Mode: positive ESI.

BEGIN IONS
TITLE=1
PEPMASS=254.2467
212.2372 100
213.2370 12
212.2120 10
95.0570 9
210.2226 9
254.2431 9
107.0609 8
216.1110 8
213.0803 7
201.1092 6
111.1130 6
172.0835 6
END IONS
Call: Ion formula probably C16H32NO+. A better scan would help confirm this. Confidence 0.80. Retention 12.3 min.
Fragment ions: 210.2226 C14H28N+ (loss of C2H4O) | 212.2372 C14H30N+ (loss of C2H2O)

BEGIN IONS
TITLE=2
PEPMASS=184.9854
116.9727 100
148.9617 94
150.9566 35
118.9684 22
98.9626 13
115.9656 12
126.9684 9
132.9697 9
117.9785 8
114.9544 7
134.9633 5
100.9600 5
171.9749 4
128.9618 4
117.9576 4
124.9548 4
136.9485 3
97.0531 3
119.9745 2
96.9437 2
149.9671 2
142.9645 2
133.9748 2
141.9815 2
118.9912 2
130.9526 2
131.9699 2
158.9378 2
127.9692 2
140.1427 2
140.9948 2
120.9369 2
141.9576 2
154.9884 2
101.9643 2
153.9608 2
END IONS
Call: Likely inorganic or metal-containing ion. Confidence 0.80. Retention 12.4 min.

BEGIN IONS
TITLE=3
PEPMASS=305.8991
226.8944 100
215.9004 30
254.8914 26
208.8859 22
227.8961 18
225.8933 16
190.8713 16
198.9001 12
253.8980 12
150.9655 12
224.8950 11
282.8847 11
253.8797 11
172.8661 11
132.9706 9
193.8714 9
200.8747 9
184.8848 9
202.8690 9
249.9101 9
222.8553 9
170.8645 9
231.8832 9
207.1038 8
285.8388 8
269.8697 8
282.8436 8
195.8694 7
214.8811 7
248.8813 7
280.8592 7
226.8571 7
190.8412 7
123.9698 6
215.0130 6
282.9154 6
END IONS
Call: Likely inorganic or metal-containing ion. A better scan would help confirm this. Confidence 0.78. Retention 12.7 min.

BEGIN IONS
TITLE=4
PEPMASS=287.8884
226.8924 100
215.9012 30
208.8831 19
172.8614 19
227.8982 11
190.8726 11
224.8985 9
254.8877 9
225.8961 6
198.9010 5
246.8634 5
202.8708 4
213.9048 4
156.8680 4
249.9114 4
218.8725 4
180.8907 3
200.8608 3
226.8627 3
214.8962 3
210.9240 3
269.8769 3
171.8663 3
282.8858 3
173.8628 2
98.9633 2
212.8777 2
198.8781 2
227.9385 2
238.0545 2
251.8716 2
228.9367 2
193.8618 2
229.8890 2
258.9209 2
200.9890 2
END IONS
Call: Likely inorganic or metal-containing ion. Confidence 0.80. Retention 12.7 min.

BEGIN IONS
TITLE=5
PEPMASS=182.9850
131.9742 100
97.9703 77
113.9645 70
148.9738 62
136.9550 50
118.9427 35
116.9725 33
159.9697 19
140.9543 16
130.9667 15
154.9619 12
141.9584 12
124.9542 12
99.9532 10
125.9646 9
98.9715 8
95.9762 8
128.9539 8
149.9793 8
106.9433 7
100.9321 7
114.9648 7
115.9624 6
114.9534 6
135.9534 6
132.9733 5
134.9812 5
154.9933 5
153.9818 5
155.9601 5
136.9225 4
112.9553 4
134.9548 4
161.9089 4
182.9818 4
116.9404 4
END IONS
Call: Likely inorganic or metal-containing ion. Confidence 0.80. Retention 12.7 min.

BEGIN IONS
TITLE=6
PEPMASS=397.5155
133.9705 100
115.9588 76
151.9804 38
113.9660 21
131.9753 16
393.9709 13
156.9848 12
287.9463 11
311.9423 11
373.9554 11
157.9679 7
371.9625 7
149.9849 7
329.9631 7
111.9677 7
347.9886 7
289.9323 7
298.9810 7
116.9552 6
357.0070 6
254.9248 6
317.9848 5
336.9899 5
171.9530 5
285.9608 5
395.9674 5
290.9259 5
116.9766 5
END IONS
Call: Likely inorganic or metal-containing ion. Confidence 0.80. Retention 12.9 min.

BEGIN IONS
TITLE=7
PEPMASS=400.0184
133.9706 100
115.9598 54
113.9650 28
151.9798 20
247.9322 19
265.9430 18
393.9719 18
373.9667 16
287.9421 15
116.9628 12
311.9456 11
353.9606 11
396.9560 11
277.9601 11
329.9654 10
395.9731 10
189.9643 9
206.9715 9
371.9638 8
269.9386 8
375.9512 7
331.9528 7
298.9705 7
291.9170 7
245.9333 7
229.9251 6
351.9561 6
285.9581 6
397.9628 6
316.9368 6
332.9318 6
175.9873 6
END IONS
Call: Likely inorganic or metal-containing ion. A better scan would help confirm this. Confidence 0.78. Retention 13.1 min.

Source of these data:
Organism or sample type: Bacillus subtilis
Instrument: maXis
Sample: genotype: morphotype S; strain: EA-CB0015
Data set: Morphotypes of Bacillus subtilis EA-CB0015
